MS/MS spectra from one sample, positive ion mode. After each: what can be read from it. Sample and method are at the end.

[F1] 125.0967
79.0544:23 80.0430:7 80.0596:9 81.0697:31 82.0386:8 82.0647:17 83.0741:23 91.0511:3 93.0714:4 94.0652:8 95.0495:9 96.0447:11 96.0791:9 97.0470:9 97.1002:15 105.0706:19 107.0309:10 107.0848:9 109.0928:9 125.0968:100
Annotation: C8H13O+; most likely C8H12O as [M+H]+. No structure assigned. RT = 2.5 min

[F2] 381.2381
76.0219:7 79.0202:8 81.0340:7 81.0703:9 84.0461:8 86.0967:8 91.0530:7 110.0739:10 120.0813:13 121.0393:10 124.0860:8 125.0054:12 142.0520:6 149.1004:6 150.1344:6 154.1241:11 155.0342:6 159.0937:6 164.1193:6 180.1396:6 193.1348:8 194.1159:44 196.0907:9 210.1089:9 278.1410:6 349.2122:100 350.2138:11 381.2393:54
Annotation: Fragments with one fitting formula: 155.0342 C7H7O4+, 120.0813 C8H10N+, 86.0967 C5H12N+, 81.0703 C6H9+, 81.0340 C5H5O+. No confident formula. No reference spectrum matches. RT = 2.6 min

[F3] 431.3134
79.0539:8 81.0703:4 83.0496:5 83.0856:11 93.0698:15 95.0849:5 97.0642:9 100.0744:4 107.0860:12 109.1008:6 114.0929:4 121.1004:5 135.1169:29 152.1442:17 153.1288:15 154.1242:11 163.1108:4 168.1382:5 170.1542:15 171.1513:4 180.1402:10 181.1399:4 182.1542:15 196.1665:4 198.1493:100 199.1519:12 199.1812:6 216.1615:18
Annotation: Ion formula probably C22H43N2O6+. (p = 0.87). RT = 2.7 min.
Assigned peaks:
m/z 79.0539 C6H7+
m/z 81.0703 C6H9+
m/z 83.0496 C5H7O+
m/z 83.0856 C6H11+
m/z 93.0698 C7H9+
m/z 95.0849 C7H11+
m/z 97.0642 C6H9O+
m/z 107.0860 C8H11+
m/z 109.1008 C8H13+
m/z 121.1004 C9H13+
m/z 135.1169 C10H15+
m/z 152.1442 C10H18N+
m/z 168.1382 C10H18NO+
m/z 170.1542 C10H20NO+
m/z 182.1542 C11H20NO+
m/z 198.1493 C11H20NO2+
m/z 199.1812 C11H23N2O+
m/z 216.1615 C14H20N2+•

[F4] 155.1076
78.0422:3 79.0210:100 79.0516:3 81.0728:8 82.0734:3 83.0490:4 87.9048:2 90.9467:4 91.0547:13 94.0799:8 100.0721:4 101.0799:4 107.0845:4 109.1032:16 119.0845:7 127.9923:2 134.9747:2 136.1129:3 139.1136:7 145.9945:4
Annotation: C9H15O2+; most likely C9H14O2 as [M+H]+. No structure assigned. Much of the strong signal is not assigned to this ion. RT = 2.5 min

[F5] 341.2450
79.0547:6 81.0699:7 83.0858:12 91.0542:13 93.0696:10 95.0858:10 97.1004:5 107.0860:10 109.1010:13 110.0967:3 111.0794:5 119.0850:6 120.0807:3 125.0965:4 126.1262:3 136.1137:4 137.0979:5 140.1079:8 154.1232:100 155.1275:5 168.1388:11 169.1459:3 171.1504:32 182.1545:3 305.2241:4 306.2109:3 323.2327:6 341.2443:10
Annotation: C18H33N2O4+; most likely C18H32N2O4 as [M+H]+. No structure assigned. (p = 0.86). RT = 2.6 min.
Assigned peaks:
m/z 79.0547 C6H7+
m/z 81.0699 C6H9+
m/z 83.0858 C6H11+
m/z 91.0542 C7H7+
m/z 93.0696 C7H9+
m/z 95.0858 C7H11+
m/z 97.1004 C7H13+
m/z 107.0860 C8H11+
m/z 109.1010 C8H13+
m/z 119.0850 C9H11+
m/z 140.1079 C8H14NO+
m/z 154.1232 C9H16NO+ (loss of C9H17NO3)
m/z 168.1388 C10H18NO+ (loss of C8H15NO3)
m/z 323.2327 C18H31N2O3+ (loss of H2O)
m/z 341.2443 C18H33N2O4+ precursor

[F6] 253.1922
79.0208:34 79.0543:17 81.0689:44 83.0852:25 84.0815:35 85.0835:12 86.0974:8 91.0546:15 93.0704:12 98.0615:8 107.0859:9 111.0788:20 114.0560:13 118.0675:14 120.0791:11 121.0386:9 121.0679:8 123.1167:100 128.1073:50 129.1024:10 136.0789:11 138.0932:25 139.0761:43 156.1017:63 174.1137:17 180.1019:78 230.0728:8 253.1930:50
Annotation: Fragments with one fitting formula: 156.1017 C8H14NO2+, 129.1024 C6H13N2O+, 128.1073 C7H14NO+, 123.1167 C9H15+, 107.0859 C8H11+, 93.0704 C7H9+, 91.0546 C7H7+, 83.0852 C6H11+, 79.0543 C6H7+. Tentative formulas, best first: C14H25N2O2+ (score 0.34, explains 47%). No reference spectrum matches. RT = 2.4 min

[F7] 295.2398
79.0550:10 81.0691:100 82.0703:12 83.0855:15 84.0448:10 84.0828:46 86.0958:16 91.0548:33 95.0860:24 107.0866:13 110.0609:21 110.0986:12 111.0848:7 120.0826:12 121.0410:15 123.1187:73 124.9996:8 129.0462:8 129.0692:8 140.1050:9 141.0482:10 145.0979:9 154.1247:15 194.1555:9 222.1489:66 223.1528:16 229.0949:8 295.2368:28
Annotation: Ion formula probably C17H31N2O2+. (p = 0.57). RT = 2.6 min.
Assigned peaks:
m/z 79.0550 C6H7+
m/z 81.0691 C6H9+
m/z 83.0855 C6H11+
m/z 84.0448 C4H6NO+
m/z 86.0958 C5H12N+
m/z 91.0548 C7H7+
m/z 95.0860 C7H11+
m/z 110.0609 C6H8NO+ (loss of C11H23NO)
m/z 129.0692 C10H9+ (loss of C7H22N2O2)
m/z 145.0979 C6H13N2O2+ (loss of C11H18)
m/z 222.1489 C13H20NO2+ (loss of C4H11N)
m/z 295.2368 C17H31N2O2+ precursor

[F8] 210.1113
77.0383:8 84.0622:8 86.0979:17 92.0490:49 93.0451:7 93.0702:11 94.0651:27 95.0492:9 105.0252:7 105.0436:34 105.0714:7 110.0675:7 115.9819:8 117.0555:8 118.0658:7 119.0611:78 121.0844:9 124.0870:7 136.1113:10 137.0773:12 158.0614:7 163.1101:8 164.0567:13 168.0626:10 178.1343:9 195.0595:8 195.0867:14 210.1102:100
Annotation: Ion formula C9H17NNaO3+; adduct and structure open. This ion alone may not settle the call. RT = 2.5 min

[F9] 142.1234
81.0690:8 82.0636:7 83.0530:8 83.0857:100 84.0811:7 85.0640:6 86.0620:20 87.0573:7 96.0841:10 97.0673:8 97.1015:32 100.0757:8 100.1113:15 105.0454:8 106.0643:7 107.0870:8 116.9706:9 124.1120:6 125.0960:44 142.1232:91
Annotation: C8H16NO+; most likely C8H15NO as [M+H]+. No structure assigned. This scan alone may not settle the call. (p = 0.72). RT = 2.5 min.
Assigned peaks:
m/z 81.0690 C6H9+ (loss of C2H7NO)
m/z 83.0857 C6H11+ (loss of C2H5NO)
m/z 84.0811 C5H10N+ (loss of C3H6O)
m/z 85.0640 C5H9O+ (loss of C3H7N)
m/z 97.1015 C7H13+ (loss of CH3NO)
m/z 100.0757 C5H10NO+ (loss of C3H6)
m/z 100.1113 C6H14N+ (loss of C2H2O)
m/z 124.1120 C8H14N+ (loss of H2O)
m/z 125.0960 C8H13O+ (loss of NH3)
m/z 142.1232 C8H16NO+ precursor

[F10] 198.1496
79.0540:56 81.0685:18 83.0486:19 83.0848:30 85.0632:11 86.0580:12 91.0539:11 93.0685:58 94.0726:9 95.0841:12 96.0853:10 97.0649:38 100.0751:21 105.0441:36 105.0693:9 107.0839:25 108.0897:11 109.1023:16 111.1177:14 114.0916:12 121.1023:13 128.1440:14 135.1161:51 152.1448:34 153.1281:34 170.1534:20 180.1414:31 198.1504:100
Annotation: Losses from the precursor: CO to 170.1534, CH3NO to 153.1281. Fragments with one fitting formula: 128.1440 C8H18N+, 114.0916 C6H12NO+, 97.0649 C6H9O+, 79.0540 C6H7+. No confident formula. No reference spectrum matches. RT = 2.6 min

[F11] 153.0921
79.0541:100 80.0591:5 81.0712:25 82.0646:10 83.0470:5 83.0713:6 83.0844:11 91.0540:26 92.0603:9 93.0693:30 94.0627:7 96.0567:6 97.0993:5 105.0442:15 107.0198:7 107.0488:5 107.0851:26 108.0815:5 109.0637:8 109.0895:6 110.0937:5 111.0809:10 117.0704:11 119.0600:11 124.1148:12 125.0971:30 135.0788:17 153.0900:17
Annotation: Ion formula C9H13O2+; adduct and structure open. This scan alone may not settle the call. (p = 0.94). RT = 2.5 min.
Assigned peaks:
m/z 79.0541 C6H7+ (loss of C3H6O2)
m/z 91.0540 C7H7+ (loss of C2H6O2)
m/z 93.0693 C7H9+ (loss of C2H4O2)
m/z 107.0488 C7H7O+ (loss of C2H6O)
m/z 107.0851 C8H11+ (loss of CH2O2)
m/z 111.0809 C7H11O+ (loss of C2H2O)
m/z 117.0704 C9H9+ (loss of 2 H2O)
m/z 125.0971 C8H13O+ (loss of CO)
m/z 153.0900 C9H13O2+ precursor

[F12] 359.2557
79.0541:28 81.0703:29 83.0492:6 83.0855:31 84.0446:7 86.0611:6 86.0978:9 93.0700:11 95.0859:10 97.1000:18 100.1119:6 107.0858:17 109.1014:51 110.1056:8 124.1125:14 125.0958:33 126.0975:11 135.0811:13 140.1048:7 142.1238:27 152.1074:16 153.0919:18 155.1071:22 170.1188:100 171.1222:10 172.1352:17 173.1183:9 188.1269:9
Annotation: Ion formula probably C18H35N2O5+. This ion alone may not settle the call. (p = 0.81). RT = 2.5 min.
Assigned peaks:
m/z 79.0541 C6H7+
m/z 81.0703 C6H9+
m/z 83.0492 C5H7O+
m/z 83.0855 C6H11+
m/z 84.0446 C4H6NO+
m/z 93.0700 C7H9+
m/z 95.0859 C7H11+
m/z 100.1119 C6H14N+
m/z 107.0858 C8H11+
m/z 109.1014 C8H13+
m/z 124.1125 C8H14N+
m/z 125.0958 C8H13O+
m/z 135.0811 C9H11O+
m/z 152.1074 C9H14NO+
m/z 153.0919 C9H13O2+
m/z 155.1071 C9H15O2+

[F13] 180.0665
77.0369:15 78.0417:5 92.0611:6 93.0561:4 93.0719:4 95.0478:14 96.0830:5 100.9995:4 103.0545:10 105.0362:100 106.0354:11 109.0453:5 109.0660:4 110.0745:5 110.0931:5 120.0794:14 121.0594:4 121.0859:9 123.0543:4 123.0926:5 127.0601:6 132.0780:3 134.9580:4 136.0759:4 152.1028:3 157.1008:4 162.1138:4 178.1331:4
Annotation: Ion formula C9H10NO3+; adduct and structure open. This scan alone may not settle the call. Much of the strong signal is not assigned to this ion. RT = 2.4 min

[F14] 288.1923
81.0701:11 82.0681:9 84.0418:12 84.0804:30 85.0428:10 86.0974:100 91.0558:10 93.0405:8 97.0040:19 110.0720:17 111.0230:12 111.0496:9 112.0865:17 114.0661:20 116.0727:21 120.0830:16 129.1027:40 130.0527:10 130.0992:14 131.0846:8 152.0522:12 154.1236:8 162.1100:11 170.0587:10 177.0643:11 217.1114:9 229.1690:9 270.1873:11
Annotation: Fragments with one fitting formula: 129.1027 C6H13N2O+, 114.0661 C4H8N3O+, 112.0865 C5H10N3+, 84.0804 C5H10N+, 81.0701 C6H9+. No confident formula. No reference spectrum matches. RT = 2.4 min

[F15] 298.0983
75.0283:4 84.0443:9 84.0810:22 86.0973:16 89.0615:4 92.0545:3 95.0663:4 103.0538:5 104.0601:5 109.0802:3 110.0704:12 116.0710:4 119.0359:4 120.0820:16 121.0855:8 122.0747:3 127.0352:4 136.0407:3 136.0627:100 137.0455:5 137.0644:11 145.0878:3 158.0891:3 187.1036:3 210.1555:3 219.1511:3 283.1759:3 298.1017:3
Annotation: Tentatively 5'-methylthioadenosine, CSCC1OC(n2cnc3c(N)ncnc32)C(O)C1O or a related isomer (C11H15N5O3S, [M+H]+). (p = 0.70). RT = 2.4 min.
Assigned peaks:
m/z 84.0443 C4H6NO+
m/z 84.0810 C5H10N+
m/z 86.0973 C5H12N+
m/z 103.0538 C8H7+ (loss of C3H9N5O3S)
m/z 110.0704 C5H8N3+ (loss of C6H8N2O3S)
m/z 119.0359 C5H3N4+ (loss of C6H13NO3S)
m/z 137.0455 C5H5N4O+ (loss of C6H11NO2S)
Structure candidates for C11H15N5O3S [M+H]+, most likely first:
0.35 5'-methylthioadenosine, CSCC1OC(n2cnc3c(N)ncnc32)C(O)C1O
0.65 not listed

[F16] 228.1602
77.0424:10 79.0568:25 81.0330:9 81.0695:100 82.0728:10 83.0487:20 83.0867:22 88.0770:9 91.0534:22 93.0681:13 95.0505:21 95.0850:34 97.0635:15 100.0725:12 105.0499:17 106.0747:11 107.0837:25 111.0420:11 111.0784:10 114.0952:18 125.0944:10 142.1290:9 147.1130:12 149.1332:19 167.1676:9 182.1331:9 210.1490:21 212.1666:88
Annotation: Ion formula C12H22NO3+; adduct and structure open. RT = 2.7 min

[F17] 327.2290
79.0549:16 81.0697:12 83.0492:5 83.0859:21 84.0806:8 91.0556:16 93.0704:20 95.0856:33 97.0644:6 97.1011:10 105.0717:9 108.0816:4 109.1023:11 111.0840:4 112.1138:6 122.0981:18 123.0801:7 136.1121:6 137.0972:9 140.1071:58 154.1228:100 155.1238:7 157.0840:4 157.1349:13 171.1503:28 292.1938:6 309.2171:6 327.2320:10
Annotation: Ion formula probably C17H31N2O4+. (p = 0.77). RT = 2.5 min.
Assigned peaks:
m/z 79.0549 C6H7+
m/z 81.0697 C6H9+
m/z 83.0492 C5H7O+
m/z 83.0859 C6H11+
m/z 84.0806 C5H10N+
m/z 93.0704 C7H9+
m/z 95.0856 C7H11+
m/z 97.0644 C6H9O+
m/z 97.1011 C7H13+
m/z 108.0816 C7H10N+
m/z 123.0801 C8H11O+
m/z 136.1121 C9H14N+ (loss of C8H17NO4)
m/z 140.1071 C8H14NO+ (loss of C9H17NO3)
m/z 154.1228 C9H16NO+ (loss of C8H15NO3)
m/z 309.2171 C17H29N2O3+ (loss of H2O)

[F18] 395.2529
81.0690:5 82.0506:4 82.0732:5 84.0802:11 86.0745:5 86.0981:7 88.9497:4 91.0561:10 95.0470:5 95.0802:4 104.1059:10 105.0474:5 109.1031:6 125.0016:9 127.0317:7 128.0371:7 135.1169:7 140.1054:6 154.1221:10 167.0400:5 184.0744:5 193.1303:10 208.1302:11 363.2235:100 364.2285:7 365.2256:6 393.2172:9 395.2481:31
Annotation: Ion formula C19H36N2NaO5+; adduct and structure open. This scan alone may not settle the call. RT = 2.7 min

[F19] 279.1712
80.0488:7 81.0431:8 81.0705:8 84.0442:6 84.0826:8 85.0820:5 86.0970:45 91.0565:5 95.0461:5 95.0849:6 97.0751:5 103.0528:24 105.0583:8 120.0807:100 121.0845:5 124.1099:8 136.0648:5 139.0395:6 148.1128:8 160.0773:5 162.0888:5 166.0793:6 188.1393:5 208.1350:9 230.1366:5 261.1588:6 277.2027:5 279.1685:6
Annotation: Tentatively H-Leu-Phe-OH, CC(C)CC(N)C(=O)NC(Cc1ccccc1)C(=O)O or a related isomer (C15H22N2O3, [M+H]+). Class: Carboxylic acids and derivatives. (p = 0.58). RT = 2.5 min.
Assigned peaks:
m/z 80.0488 C5H6N+ (loss of C10H17NO3)
m/z 81.0705 C6H9+ (loss of C9H14N2O3)
m/z 84.0442 C4H6NO+ (loss of C11H17NO2)
m/z 86.0970 C5H12N+ (loss of C10H11NO3)
m/z 95.0849 C7H11+ (loss of C8H12N2O3)
m/z 97.0751 C5H9N2+ (loss of C10H14O3)
m/z 120.0807 C8H10N+ (loss of C7H13NO3)
m/z 139.0395 C7H7O3+ (loss of C8H16N2)
m/z 148.1128 C10H14N+ (loss of C5H9NO3)
m/z 261.1588 C15H21N2O2+ (loss of H2O)
m/z 279.1685 C15H23N2O3+ precursor
Structure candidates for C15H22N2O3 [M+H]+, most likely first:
0.07 H-Leu-Phe-OH, CC(C)CC(N)C(=O)NC(Cc1ccccc1)C(=O)O
0.04 H-Phe-Leu-OH, CC(C)CC(NC(=O)C(N)Cc1ccccc1)C(=O)O
0.89 not listed

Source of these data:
MS platform: maXis
Preparation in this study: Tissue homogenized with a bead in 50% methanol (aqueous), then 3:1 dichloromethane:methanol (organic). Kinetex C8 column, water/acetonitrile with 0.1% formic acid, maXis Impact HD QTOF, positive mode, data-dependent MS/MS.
Method: aqueous extract
Run type: pooled QC
Study: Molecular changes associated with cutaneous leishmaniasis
